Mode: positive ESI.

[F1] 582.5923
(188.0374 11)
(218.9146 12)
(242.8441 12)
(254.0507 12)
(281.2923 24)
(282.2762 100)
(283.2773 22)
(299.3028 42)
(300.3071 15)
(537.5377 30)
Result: Best ion formula, uncertain: C36H76N3O2+. Another ion of the same compound would help confirm this. Much of the strong signal is not assigned to this ion. RT = 10.5 min

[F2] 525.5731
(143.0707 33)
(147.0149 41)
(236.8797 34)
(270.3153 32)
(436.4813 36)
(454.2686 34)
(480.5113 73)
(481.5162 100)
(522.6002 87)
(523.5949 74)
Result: By mass alone: 143.0707 C7H11O3+. RT = 10.2 min

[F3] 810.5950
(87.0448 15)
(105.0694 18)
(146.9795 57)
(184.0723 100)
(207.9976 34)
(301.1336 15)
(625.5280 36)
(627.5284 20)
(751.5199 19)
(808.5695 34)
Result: Best ion formula, uncertain: C46H85NO8P+. This scan alone may not settle the call. RT = 10.5 min

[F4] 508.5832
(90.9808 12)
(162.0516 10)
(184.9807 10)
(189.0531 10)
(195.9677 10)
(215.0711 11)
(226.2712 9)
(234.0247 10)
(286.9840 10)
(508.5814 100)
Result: Best ion formula, uncertain: C35H74N+. This scan alone may not settle the call. RT = 10.8 min

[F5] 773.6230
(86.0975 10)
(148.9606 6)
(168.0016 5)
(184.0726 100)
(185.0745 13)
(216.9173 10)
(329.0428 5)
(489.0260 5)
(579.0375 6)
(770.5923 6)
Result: A weak lead: PC O-36:2, C44H86NO7P, [M+H]+. The selected precursor is its M+1 isotope peak. Confidence 0.57. RT = 10.9 min

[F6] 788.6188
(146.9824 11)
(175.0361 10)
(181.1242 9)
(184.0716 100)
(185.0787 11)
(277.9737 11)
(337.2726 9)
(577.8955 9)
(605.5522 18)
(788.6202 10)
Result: Best ion formula, uncertain: C44H87NO8P+. This scan alone may not settle the call. RT = 11.2 min

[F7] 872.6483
(109.1055 13)
(184.0727 100)
(601.5103 10)
(666.5822 10)
(707.5072 10)
(809.5862 9) "C50H82O6P+ (C2H9NO lost)"
(810.5931 14) "C50H83O6P+•"
(811.5986 13) "C50H84O6P+ (C2H7NO lost)"
(814.5944 12)
(870.5701 10)
Result: Best ion formula, uncertain: C52H91NO7P+. This scan alone may not settle the call. Confidence 0.72. RT = 9.0 min

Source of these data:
Organism: Homo sapiens
MS platform: maXis
Material: mouth rinse
Method: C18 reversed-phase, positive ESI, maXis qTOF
Study: Cross Sectional CF Sputum Samples
Keywords: cystic fibrosis, sputum
